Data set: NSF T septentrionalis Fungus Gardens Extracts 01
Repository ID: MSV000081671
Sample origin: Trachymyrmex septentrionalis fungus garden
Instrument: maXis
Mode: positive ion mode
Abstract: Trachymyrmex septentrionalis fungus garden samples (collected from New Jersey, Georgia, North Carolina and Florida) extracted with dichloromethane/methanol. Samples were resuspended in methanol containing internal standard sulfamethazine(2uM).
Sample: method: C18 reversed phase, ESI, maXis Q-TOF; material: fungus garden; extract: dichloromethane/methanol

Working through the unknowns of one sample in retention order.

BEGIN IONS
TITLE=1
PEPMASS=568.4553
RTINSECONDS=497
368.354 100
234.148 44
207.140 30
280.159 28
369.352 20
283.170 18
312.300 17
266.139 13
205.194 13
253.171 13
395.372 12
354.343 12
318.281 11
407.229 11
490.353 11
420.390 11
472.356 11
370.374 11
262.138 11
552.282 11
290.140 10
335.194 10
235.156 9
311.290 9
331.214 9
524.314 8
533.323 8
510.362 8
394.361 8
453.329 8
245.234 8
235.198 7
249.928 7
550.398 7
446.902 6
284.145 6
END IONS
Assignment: Best ion formula, uncertain: C33H62NO6+. A better scan would help confirm this.

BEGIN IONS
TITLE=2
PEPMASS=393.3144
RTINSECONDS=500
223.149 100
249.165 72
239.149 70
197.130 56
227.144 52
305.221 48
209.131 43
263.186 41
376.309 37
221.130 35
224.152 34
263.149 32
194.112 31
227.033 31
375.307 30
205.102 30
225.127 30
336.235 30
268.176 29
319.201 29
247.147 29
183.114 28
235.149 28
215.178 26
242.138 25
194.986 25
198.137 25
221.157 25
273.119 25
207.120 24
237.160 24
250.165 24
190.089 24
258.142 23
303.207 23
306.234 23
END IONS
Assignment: Best ion formula, uncertain: C28H41O+. A better scan would help confirm this. Some main peaks are unassigned, so the spectrum may be mixed.

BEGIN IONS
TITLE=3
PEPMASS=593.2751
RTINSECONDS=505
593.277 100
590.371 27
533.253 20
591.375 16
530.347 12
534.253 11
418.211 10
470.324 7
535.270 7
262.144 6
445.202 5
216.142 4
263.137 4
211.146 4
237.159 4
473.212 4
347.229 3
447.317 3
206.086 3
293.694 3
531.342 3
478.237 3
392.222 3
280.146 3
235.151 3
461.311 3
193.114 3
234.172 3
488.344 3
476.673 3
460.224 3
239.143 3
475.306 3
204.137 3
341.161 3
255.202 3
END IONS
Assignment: Best ion formula, uncertain: C35H37N4O5+. A better scan would help confirm this.

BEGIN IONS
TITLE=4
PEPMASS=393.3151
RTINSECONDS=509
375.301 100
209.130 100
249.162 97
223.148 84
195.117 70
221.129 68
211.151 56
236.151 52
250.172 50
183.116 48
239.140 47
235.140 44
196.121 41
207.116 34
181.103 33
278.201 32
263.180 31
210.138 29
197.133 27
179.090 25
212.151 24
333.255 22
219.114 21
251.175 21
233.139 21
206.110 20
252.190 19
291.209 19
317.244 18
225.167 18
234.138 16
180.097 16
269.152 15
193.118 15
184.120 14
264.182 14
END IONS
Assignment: Best ion formula, uncertain: C28H41O+. Some main peaks are unassigned, so the spectrum may be mixed.

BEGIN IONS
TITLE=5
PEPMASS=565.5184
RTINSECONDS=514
265.253 100 C18H33O+
247.242 66 C18H31+
503.244 41
521.249 25
522.252 17
537.249 17
504.250 14
492.215 13
195.174 12 C13H23O+
493.259 12
191.181 11
511.485 9 C36H63O+
529.494 9
248.245 9
219.209 9
177.163 8 C13H21+
538.262 7
266.254 7
422.230 6
530.496 5
223.237 5
278.144 5
235.129 5
417.407 5 C29H53O+
563.415 4
209.186 4
235.168 4
181.157 4
END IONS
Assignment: Best ion formula, uncertain: C36H69O4+. A better scan would help confirm this. Confidence 0.80.

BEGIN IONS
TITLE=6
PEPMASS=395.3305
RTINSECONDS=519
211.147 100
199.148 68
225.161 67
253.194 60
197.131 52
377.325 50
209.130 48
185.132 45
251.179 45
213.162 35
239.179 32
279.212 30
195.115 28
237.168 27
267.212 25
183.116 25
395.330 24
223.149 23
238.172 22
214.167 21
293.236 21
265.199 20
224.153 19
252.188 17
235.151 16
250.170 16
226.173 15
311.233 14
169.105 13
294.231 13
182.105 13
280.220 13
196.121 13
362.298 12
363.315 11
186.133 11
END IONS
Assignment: Best ion formula, uncertain: C28H43O+. A better scan would help confirm this.

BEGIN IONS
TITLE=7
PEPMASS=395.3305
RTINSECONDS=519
211.149 100 C16H19+
197.131 70 C15H17+
239.178 55 C18H23+
209.132 50 C16H17+
251.180 47
199.147 47 C15H19+
223.145 44
293.223 43
237.164 42 C18H21+
395.335 42 C28H43O+ (precursor)
225.164 41 C17H21+
253.195 41 C19H25+
195.118 38
185.134 30
213.166 25
279.210 25 C21H27+
227.178 22
183.114 20
297.230 17
250.168 16
238.169 15
377.317 14
269.225 14
335.269 14
295.252 14
173.129 13
200.152 13
210.140 13 C16H18+•
217.195 13 C16H25+
226.168 13
249.167 12
265.187 12
235.150 12
198.138 11
201.163 11 C15H21+
214.163 11
END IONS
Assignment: Best ion formula, uncertain: C28H43O+. Confidence 0.81.

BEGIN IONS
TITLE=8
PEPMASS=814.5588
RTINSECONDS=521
184.073 100 C5H15NO4P+
727.491 4 C40H72O9P+
END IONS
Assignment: Likely the lipid PC 36:4;O2 (C44H80NO10P, [M+H]+). Confidence 0.80.
